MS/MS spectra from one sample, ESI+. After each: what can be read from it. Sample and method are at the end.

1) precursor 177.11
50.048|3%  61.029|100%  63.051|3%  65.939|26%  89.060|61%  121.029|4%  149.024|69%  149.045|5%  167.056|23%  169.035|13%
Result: Possibly a dimer of the ion at 89.060. Formula: undetermined. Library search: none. Retention time: 0.0 min.

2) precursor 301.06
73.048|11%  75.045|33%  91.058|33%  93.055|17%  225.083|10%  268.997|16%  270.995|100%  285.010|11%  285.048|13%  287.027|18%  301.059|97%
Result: Reads as inorganic or metal-containing ion. This scan alone may not settle the call. (p = 0.78). Retention time: 0.0 min.

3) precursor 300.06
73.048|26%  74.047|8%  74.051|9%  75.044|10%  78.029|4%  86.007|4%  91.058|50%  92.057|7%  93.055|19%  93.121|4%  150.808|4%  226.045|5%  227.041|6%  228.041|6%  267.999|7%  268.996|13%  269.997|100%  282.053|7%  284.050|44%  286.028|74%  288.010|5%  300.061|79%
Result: Small ions: 93.055 C3H9O3+, 75.044 C3H7O2+. Formula: undetermined. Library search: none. Retention time: 0.1 min.

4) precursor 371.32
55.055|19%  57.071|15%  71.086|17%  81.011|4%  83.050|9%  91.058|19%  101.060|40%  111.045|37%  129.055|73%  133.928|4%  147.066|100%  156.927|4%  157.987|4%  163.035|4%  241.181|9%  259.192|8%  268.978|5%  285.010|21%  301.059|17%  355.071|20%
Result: Small ions: 147.066 C6H11O4+, 129.055 C6H9O3+, 111.045 C6H7O2+, 101.060 C5H9O2+, 83.050 C5H7O+. Formula: undetermined. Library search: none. Retention time: 0.1 min.

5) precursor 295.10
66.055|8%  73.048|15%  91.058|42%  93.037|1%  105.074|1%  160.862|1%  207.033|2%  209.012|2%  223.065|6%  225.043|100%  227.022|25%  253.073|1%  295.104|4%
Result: Reads as siloxane background ion. (p = 0.95). Retention time: 0.1 min.

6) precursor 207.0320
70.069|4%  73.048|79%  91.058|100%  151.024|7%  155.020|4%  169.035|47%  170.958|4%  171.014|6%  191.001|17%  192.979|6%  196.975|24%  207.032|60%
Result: Reads as metal adduct ion. (p = 0.89). Retention time: 0.2 min.

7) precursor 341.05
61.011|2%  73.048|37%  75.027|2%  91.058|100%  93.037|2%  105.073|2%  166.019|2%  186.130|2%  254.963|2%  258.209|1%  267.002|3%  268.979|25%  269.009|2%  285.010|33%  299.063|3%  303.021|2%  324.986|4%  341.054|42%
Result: Reads as metal adduct ion. (p = 0.96). Retention time: 0.2 min.

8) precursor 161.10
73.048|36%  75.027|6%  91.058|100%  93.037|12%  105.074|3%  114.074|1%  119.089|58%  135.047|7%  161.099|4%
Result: Formula: undetermined. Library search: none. Retention time: 0.2 min.

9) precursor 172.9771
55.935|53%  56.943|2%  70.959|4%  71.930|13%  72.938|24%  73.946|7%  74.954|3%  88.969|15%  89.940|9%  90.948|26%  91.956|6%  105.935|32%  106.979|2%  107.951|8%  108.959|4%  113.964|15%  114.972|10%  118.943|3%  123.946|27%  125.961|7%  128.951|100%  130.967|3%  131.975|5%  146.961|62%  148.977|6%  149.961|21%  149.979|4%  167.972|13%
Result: Reads as inorganic or metal-containing ion. (p = 0.80). Retention time: 0.2 min.

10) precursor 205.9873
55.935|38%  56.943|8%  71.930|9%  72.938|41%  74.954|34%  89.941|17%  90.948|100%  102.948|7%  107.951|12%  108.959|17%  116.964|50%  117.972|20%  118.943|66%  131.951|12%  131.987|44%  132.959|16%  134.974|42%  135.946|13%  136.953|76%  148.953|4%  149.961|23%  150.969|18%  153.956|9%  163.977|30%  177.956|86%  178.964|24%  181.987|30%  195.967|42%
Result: Reads as inorganic or metal-containing ion. (p = 0.80). Retention time: 0.2 min.

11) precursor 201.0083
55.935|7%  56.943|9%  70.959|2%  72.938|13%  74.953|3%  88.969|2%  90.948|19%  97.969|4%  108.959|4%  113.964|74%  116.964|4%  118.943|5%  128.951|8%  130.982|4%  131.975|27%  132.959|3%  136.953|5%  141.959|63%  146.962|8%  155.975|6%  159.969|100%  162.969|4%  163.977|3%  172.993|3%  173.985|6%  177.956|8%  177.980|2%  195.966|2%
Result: Reads as inorganic or metal-containing ion. (p = 0.80). Retention time: 0.2 min.

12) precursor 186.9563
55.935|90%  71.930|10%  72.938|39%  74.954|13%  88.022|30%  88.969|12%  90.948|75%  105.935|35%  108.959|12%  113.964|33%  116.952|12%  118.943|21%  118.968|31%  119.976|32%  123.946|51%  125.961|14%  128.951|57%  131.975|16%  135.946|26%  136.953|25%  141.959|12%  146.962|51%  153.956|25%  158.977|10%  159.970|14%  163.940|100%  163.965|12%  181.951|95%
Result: Reads as inorganic or metal-containing ion. (p = 0.80). Retention time: 0.2 min.

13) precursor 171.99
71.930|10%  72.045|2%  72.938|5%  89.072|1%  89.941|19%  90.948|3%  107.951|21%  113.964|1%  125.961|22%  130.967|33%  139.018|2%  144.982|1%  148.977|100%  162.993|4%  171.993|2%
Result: Reads as inorganic or metal-containing ion. (p = 0.80). Retention time: 0.2 min.

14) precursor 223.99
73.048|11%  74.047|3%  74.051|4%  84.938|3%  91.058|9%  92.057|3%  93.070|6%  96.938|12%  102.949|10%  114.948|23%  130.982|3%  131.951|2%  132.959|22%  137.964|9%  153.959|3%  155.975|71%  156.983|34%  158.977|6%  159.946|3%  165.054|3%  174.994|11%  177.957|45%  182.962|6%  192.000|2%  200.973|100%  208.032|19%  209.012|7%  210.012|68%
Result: Reads as inorganic or metal-containing ion. (p = 0.80). Retention time: 0.2 min.

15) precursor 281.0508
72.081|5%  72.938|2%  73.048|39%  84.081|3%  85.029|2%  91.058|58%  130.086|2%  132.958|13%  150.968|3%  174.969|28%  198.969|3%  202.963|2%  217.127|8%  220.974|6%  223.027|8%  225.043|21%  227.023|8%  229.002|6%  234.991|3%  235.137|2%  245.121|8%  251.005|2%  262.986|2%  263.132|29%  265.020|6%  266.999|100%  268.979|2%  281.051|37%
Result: Reads as siloxane background ion. (p = 0.95). Retention time: 0.2 min.

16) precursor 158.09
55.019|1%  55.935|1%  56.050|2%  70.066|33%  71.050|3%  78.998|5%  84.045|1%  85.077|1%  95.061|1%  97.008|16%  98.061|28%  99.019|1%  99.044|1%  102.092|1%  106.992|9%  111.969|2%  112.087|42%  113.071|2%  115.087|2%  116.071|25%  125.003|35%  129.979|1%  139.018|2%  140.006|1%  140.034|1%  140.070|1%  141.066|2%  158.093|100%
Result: Formula: undetermined. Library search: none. Retention time: 0.3 min.

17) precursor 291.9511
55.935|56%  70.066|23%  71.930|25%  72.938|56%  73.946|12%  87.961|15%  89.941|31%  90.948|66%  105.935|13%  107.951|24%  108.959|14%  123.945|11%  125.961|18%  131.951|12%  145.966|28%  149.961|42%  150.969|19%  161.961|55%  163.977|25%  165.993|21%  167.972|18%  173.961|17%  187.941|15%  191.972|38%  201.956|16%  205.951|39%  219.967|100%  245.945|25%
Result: Reads as inorganic or metal-containing ion. (p = 0.80). Retention time: 0.3 min.

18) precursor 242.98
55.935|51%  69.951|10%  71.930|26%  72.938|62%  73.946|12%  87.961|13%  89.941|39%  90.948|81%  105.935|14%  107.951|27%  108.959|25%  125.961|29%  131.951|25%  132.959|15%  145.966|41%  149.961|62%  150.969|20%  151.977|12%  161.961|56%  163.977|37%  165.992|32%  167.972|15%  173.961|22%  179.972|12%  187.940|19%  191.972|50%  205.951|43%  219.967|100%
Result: Reads as inorganic or metal-containing ion. (p = 0.80). Retention time: 0.3 min.

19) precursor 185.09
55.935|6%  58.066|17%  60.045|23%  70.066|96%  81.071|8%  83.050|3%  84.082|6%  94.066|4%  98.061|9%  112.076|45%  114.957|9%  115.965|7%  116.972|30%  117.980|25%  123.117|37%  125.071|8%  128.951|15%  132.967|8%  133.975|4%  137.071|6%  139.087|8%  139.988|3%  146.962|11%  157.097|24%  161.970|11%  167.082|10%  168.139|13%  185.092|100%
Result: Formula: undetermined. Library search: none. Retention time: 0.3 min.

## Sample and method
Sample origin: Epicoccum nigrum
Mass spectrometer: Q Exactive Plus
Study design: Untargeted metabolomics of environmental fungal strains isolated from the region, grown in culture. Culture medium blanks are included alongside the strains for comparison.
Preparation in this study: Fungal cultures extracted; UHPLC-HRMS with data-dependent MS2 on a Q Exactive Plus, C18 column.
Method: UHPLC-HRMS ddMS2 C18 Q Exactive Plus
Data set: environmental fungi dataset 01
Repository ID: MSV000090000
